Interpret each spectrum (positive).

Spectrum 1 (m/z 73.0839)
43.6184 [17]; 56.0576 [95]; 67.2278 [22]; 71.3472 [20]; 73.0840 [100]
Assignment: Composition C4H10N+; not identified further. The selected precursor is its M+1 isotope peak. Observed at 18.1 min. Collision energy 50.

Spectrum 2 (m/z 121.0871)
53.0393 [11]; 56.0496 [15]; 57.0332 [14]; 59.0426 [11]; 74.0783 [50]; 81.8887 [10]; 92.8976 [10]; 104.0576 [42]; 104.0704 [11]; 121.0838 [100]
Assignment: Low-mass fragments fit 56.0496 C3H6N+. Formula: undetermined. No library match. The spectrum may be mixed. Observed at 18.1 min. Collision energy 50.

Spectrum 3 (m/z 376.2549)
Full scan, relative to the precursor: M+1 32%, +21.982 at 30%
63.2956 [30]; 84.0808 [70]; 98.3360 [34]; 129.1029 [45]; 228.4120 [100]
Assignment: Likely formula C16H33N5O5 ([M+H]+, ion C16H34N5O5+). Much of the strong signal is not assigned to this ion. Observed at 18.1 min. Collision energy 50.

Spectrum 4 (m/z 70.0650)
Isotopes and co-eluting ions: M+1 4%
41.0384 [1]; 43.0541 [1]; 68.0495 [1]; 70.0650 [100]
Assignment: Composition C4H8N+; not identified further. May be an in-source fragment. (p = 0.99). Observed at 18.1 min. Collision energy 50.
Peak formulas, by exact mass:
  m/z 41.0384 C3H5+
  m/z 43.0541 C3H7+
  m/z 70.0650 C4H8N+ (precursor)

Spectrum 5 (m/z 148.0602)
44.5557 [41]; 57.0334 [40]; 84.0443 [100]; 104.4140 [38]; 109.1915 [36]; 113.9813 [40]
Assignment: Likely formula C5H9NO4 ([M+H]+, ion C5H10NO4+). Much of the strong signal is not assigned to this ion. The spectrum may be mixed. Observed at 18.1 min. Collision energy 50.

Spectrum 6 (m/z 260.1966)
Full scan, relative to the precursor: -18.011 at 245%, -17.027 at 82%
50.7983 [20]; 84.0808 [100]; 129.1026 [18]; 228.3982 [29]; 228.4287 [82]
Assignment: Likely formula C12H25N3O3 ([M+H]+, ion C12H26N3O3+). Much of the strong signal is not assigned to this ion. Observed at 18.1 min. Collision energy 50.

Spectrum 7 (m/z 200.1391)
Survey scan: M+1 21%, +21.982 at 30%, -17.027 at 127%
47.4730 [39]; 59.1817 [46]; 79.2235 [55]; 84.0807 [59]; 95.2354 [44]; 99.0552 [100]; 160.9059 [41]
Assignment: Likely formula C9H17N3O2 ([M+H]+, ion C9H18N3O2+). Much of the strong signal is not assigned to this ion. Observed at 18.1 min. Collision energy 50.

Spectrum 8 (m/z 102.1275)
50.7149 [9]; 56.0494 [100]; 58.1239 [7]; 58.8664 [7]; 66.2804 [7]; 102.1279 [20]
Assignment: Composition C6H16N+; not identified further. This scan alone may not settle the call. The spectrum may be mixed. Observed at 18.1 min. Collision energy 50.

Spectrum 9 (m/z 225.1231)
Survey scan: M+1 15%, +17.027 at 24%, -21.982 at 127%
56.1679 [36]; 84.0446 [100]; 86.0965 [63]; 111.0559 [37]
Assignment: Composition C11H17N2O3+; not identified further. (p = 0.99). Observed at 18.1 min. Collision energy 50.
Peak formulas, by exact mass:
  m/z 84.0446 C4H6NO+
  m/z 86.0965 C5H12N+
  m/z 111.0559 C5H7N2O+

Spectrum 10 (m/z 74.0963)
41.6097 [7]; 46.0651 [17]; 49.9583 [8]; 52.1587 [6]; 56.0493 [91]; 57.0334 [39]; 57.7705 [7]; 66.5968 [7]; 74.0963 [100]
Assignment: Tentative composition C4H12N+. The spectrum may be mixed. Observed at 18.1 min. Collision energy 50.

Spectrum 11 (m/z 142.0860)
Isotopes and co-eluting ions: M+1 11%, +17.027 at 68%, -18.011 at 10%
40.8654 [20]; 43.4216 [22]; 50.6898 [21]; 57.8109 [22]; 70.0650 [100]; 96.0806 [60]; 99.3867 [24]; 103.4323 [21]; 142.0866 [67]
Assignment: Composition C7H12NO2+; not identified further. (p = 1.00). Observed at 18.1 min. Collision energy 50.
Peak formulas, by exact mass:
  m/z 70.0650 C4H8N+
  m/z 96.0806 C6H10N+
  m/z 142.0866 C7H12NO2+ (precursor)
Candidates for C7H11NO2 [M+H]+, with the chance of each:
  18% CC1OC(=O)C2CCCN12
  82% not listed

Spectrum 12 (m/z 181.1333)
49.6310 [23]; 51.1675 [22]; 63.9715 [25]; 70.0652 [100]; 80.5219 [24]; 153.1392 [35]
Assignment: Likely formula C10H16N2O ([M+H]+, ion C10H17N2O+). (p = 0.85). Observed at 18.1 min. Collision energy 50.
Peak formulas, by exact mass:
  m/z 70.0652 C4H8N+
  m/z 153.1392 C9H17N2+
Candidates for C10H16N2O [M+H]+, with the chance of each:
  15% 2-(3,4-dihydro-2H-pyrrol-4-yl)piperidine-1-carbaldehyde, O=CN1CCCCC1C1C=NCC1
  85% not listed

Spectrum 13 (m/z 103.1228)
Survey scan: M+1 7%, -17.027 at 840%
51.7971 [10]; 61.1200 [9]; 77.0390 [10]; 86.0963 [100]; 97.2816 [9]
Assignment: [M+H]+ of C5H14N2, probably Cadaverine, NCCCCCN. Likely class: Organonitrogen compounds. (p = 0.86). Observed at 18.1 min. Collision energy 50.
Peak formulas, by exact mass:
  m/z 86.0963 C5H12N+
Candidates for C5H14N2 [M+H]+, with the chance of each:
  86% Cadaverine, NCCCCCN
  14% not listed

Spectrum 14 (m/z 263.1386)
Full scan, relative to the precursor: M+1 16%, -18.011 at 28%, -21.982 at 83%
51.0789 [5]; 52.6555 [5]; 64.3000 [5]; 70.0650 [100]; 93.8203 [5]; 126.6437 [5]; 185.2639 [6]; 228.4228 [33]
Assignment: Likely formula C14H18N2O3 ([M+H]+, ion C14H19N2O3+). This scan alone may not settle the call. (p = 0.91). Observed at 18.1 min. Collision energy 50.
Peak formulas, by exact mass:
  m/z 70.0650 C4H8N+
Candidates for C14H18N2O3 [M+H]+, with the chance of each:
  29% Prolylyphenylalanine, O=C(O)C(Cc1ccccc1)NC(=O)C1CCCN1
  71% not listed

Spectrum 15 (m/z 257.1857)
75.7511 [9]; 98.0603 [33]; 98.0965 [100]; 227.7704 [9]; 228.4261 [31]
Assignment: Composition C13H25N2O3+; not identified further. (p = 0.93) The spectrum may be mixed. Observed at 18.1 min. Collision energy 50.
Peak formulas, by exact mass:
  m/z 98.0603 C5H8NO+
  m/z 98.0965 C6H12N+

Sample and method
Species: Escherichia coli
MS platform: Thermo Orbitrap Exploris 240
Strain: clinical isolate
Time: 4 h
Dose: 4x MIC
Material: culture supernatant
Data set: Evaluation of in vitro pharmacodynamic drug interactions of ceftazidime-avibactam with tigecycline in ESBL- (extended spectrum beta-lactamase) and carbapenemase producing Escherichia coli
